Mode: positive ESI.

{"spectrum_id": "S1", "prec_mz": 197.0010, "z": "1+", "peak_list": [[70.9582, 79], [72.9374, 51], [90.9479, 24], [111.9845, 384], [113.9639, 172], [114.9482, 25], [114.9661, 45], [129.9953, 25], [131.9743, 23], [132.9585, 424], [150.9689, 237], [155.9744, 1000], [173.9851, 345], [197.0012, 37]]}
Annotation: Likely inorganic or metal-containing ion. Estimated probability 0.80. Elutes at 5.6 min.

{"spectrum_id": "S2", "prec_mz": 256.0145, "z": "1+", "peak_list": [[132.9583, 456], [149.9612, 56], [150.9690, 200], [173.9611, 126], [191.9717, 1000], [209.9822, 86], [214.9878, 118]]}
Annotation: Likely inorganic or metal-containing ion. Estimated probability 0.80. Elutes at 5.7 min.

{"spectrum_id": "S3", "prec_mz": 228.2075, "z": "1+", "peak_list": [[56.0282, 38], [72.0811, 1000, "C4H10N+"], [106.9663, 41], [119.9757, 67], [128.9511, 51], [145.9547, 67], [149.0399, 49], [156.1384, 452, "C9H18NO+"], [163.0189, 125], [163.9410, 148], [163.9654, 64], [164.0219, 133], [182.0325, 52], [183.1494, 641, "C10H19N2O+"], [186.9567, 65]]}
Annotation: Best ion formula, uncertain: C12H26N3O+. The call may need more than this one scan. Estimated probability 0.71. Elutes at 5.7 min.

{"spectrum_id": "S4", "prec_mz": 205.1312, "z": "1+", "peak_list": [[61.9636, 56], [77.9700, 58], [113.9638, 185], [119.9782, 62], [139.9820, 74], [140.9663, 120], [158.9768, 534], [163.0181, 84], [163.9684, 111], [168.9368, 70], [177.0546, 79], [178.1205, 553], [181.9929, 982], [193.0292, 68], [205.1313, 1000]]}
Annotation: Best ion formula, uncertain: C10H18N2NaO+. Some main peaks are unassigned, so the spectrum may be mixed. Elutes at 5.8 min.

{"spectrum_id": "S5", "prec_mz": 573.1034, "z": "1+", "peak_list": [[83.0130, 183, "C4H3O2+"], [123.0443, 266, "C7H7O2+"], [135.0443, 214, "C8H7O2+"], [153.0187, 96, "C7H5O4+"], [163.0397, 240, "C9H7O3+"], [281.0451, 186, "C16H9O5+"], [297.0404, 341, "C16H9O6+"], [298.0471, 80], [299.0548, 194, "C16H11O6+"], [311.0554, 140, "C17H11O6+"], [325.0339, 98, "C17H9O7+"], [327.0501, 216, "C17H11O7+"], [365.0291, 134], [379.0466, 282], [393.0622, 110, "C21H13O8+"], [411.0708, 434, "C21H15O9+"], [421.0561, 1000, "C22H13O9+"], [555.0920, 88, "C30H19O11+"]]}
Annotation: Likely formula C30H20O12 ([M+H]+, ion C30H21O12+). Estimated probability 0.90. Elutes at 5.8 min.
Structure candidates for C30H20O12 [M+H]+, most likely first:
- 7% O=C1CC(c2ccc(O)c(O)c2)Oc2c1c(O)cc(O)c2-c1cc(-c2cc(=O)c3c(O)cc(O)cc3o2)cc(O)c1O
- 3% O=C1CC(c2ccc(O)c(O)c2)Oc2cc(O)c(-c3c(-c4cc(=O)c5c(O)cc(O)cc5o4)ccc(O)c3O)c(O)c21
- 90% not listed

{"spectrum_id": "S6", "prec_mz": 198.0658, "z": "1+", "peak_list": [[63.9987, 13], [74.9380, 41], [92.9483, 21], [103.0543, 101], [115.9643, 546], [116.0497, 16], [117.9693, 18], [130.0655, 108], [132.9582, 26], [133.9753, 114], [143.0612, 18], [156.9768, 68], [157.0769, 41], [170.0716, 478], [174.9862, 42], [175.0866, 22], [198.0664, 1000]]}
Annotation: Neutral losses: CO to 170.0716. Elutes at 5.8 min.

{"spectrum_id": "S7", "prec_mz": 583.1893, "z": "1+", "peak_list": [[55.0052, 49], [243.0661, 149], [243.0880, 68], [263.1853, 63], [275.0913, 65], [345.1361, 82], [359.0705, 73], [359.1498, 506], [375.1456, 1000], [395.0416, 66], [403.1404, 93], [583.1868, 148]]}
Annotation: Ranked ion formulas (unconfirmed): C24H31N4O13+, score 0.32. Elutes at 5.8 min.

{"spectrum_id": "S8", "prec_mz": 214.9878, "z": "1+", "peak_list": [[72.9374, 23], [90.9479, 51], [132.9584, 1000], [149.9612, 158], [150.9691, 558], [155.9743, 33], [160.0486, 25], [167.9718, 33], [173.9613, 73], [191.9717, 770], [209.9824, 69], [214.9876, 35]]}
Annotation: Likely inorganic or metal-containing ion. Estimated probability 0.80. Elutes at 5.9 min.

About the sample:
Species: Gordonibacter urolithinfaciens
Acquired on: Q Exactive
Sample: time: 120 h; extract: methanol-water 1:1; material: bacterial culture; medium: PBS 1x enriched with chemical compounds; setting: anaerobic; method: reverse phase C18, positive mode, Q Exactive
Study: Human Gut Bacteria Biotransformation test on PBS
